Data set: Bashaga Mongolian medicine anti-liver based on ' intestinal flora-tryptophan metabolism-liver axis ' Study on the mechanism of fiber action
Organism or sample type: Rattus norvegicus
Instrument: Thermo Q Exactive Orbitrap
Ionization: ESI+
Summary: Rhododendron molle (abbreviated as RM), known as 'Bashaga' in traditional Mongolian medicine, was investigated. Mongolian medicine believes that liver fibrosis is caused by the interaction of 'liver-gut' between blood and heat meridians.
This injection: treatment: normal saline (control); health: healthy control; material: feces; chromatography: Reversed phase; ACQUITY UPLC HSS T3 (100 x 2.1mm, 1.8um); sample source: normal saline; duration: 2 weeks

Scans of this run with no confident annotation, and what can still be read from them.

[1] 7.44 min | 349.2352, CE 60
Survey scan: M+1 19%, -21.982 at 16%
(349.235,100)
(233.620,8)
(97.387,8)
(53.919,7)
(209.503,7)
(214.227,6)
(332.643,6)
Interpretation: Best ion formula, uncertain: C19H34NaO4+. This ion alone may not settle the call.

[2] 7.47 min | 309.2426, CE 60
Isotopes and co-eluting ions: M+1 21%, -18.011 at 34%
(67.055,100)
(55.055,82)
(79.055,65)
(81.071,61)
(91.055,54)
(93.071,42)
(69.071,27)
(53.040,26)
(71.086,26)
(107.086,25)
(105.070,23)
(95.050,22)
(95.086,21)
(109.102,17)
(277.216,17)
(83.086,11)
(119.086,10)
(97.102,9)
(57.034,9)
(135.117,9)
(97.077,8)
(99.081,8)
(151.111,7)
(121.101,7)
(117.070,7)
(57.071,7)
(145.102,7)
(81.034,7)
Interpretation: Tentatively the lipid MG 16:2 (C19H34O4, [M+H-H2O]+).
Fragment ions: 53.040: C4H5+; 55.055: C4H7+; 57.034: C3H5O+; 57.071: C4H9+; 67.055: C5H7+; 69.071: C5H9+; 71.086: C5H11+; 79.055: C6H7+; 81.034: C5H5O+; 81.071: C6H9+; 83.086: C6H11+; 91.055: C7H7+; 93.071: C7H9+; 95.050: C6H7O+; 95.086: C7H11+; 97.102: C7H13+; 99.081: C6H11O+; 105.070: C8H9+; 107.086: C8H11+; 109.102: C8H13+; 117.070: C9H9+; 119.086: C9H11+; 121.101: C9H13+; 135.117: C10H15+; 145.102: C11H13+

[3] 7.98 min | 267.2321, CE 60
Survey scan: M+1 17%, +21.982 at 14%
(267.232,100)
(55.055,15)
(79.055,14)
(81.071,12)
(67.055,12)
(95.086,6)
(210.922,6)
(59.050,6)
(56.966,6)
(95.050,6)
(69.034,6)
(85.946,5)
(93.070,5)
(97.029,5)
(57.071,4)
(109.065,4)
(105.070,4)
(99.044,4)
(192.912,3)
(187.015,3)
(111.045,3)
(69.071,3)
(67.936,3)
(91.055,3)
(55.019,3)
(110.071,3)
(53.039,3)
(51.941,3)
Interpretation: Best ion formula, uncertain: C17H31O2+. This spectrum alone may not be enough to confirm it.
Fragment ions: 53.039: C4H5+; 55.019: C3H3O+; 55.055: C4H7+; 57.071: C4H9+; 59.050: C3H7O+; 67.055: C5H7+; 69.034: C4H5O+; 69.071: C5H9+; 79.055: C6H7+; 81.071: C6H9+; 91.055: C7H7+; 93.070: C7H9+; 95.050: C6H7O+; 95.086: C7H11+; 97.029: C5H5O2+; 99.044: C5H7O2+; 105.070: C8H9+; 109.065: C7H9O+; 111.045: C6H7O2+; 267.232: precursor

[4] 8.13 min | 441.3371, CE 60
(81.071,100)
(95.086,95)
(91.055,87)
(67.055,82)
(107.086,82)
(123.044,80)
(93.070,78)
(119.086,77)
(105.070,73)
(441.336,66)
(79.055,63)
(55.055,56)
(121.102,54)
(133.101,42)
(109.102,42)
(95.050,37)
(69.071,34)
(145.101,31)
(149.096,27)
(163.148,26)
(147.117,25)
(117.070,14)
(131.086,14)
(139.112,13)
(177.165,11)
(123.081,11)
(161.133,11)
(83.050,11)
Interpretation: Formula candidates: C29H45O3+ (score 0.92, explains 84%). If C29H45O3+: main product ions: 177.165 C13H21+, 163.148 C12H19+, 161.133 C12H17+, 149.096 C10H13O+, 145.101 C11H13+, 139.112 C9H15O+, 133.101 C10H13+, 131.086 C10H11+, 123.081 C8H11O+, 123.044 C7H7O2+, 121.102 C9H13+, 119.086 C9H11+, 117.070 C9H9+, 109.102 C8H13+, 107.086 C8H11+, 105.070 C8H9+, 95.086 C7H11+, 95.050 C6H7O+, 93.070 C7H9+, 91.055 C7H7+, 83.050 C5H7O+, 81.071 C6H9+, 79.055 C6H7+, 69.071 C5H9+, 67.055 C5H7+, 55.055 C4H7+. The spectrum may be mixed.

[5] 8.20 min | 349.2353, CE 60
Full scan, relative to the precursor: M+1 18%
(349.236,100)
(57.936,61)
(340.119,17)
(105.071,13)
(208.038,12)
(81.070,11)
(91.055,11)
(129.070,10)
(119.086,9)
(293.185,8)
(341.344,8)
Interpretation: Best ion formula, uncertain: C19H34NaO4+. This ion alone may not settle the call.

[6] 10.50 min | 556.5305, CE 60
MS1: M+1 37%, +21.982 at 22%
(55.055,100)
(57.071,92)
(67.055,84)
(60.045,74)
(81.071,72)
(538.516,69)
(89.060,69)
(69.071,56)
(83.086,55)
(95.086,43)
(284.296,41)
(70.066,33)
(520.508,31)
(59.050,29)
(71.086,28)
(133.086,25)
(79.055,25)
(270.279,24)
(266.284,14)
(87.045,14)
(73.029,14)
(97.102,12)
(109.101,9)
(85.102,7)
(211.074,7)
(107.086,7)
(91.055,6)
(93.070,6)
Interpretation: Tentatively the lipid Cer 34:0;O3 (C34H69NO4, [M+H]+).
Fragment ions: 55.055: C4H7+; 57.071: C4H9+; 59.050: C3H7O+; 60.045: C2H6NO+; 67.055: C5H7+; 69.071: C5H9+; 70.066: C4H8N+; 71.086: C5H11+; 73.029: C3H5O2+; 79.055: C6H7+; 81.071: C6H9+; 83.086: C6H11+; 85.102: C6H13+; 87.045: C4H7O2+; 91.055: C7H7+; 93.070: C7H9+; 95.086: C7H11+; 97.102: C7H13+; 107.086: C8H11+; 109.101: C8H13+; 284.296: C18H38NO+

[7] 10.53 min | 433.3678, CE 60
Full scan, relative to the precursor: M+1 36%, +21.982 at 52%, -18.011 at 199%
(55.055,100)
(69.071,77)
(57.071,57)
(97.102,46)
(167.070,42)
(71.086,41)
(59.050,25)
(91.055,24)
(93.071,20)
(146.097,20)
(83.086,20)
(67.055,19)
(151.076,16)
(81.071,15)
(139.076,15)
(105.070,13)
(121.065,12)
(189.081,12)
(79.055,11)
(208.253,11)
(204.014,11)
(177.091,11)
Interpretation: Best ion formula, uncertain: C28H49O3+.
Fragment ions: 55.055: C4H7+; 57.071: C4H9+; 59.050: C3H7O+; 67.055: C5H7+; 69.071: C5H9+; 71.086: C5H11+; 79.055: C6H7+; 81.071: C6H9+; 83.086: C6H11+; 91.055: C7H7+; 93.071: C7H9+; 97.102: C7H13+; 105.070: C8H9+; 121.065: C8H9O+; 139.076: C8H11O2+; 151.076: C9H11O2+; 167.070: C9H11O3+; 177.091: C11H13O2+

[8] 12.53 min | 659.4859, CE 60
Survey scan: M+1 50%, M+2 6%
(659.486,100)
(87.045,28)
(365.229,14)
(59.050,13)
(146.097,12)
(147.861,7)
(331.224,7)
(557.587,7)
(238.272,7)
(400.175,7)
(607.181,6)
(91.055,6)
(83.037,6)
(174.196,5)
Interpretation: By mass alone: 146.097 C10H12N+, 91.055 C7H7+, 87.045 C4H7O2+. Often a marker: 91.055 (benzyl or tropylium); isomers are possible.

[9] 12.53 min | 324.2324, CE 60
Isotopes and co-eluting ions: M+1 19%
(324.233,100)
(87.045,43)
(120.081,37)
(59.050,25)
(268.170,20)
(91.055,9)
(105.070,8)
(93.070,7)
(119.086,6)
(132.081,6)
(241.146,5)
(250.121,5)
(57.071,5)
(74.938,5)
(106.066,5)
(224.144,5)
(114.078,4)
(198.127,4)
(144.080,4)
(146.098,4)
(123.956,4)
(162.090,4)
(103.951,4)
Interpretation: Precursor loses C4H8 to 268.170. By mass alone: 146.098 C10H12N+, 120.081 C8H10N+, 119.086 C9H11+, 106.066 C7H8N+, 105.070 C8H9+, 93.070 C7H9+, 91.055 C7H7+, 87.045 C4H7O2+, 57.071 C4H9+. Often a marker: 120.081 (phenylalanine immonium), 91.055 (benzyl or tropylium); isomers are possible.

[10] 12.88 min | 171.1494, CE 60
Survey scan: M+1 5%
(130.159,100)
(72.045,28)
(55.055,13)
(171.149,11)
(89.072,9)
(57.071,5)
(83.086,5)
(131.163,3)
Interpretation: [M+H]+ of C9H18N2O; best candidate, uncertain: 3-Cyclohexyl-1,1-dimethylurea, CN(C)C(=O)NC1CCCCC1. Much of the strong signal is not assigned to this ion.

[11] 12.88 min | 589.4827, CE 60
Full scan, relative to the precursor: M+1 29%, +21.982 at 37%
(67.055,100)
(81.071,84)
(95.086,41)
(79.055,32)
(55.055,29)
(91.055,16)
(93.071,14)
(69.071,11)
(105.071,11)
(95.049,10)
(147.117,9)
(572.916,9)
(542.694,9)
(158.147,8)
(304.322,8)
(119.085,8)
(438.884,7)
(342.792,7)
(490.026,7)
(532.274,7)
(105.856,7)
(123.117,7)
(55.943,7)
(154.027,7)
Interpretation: Best ion formula, uncertain: C37H65O5+.
Possible structures for C37H64O5 [M+H]+ (probability): 0.11 CCCCCCCCCCC1OC1CCC1OC1CCC1OC1CCCCCCCCCCCCC1=CC(C)OC1=O; 0.89 other
Fragment ions: 55.055: C4H7+; 67.055: C5H7+; 69.071: C5H9+; 79.055: C6H7+; 81.071: C6H9+; 91.055: C7H7+; 93.071: C7H9+; 95.049: C6H7O+; 95.086: C7H11+; 105.071: C8H9+; 119.085: C9H11+; 123.117: C9H15+; 147.117: C11H15+
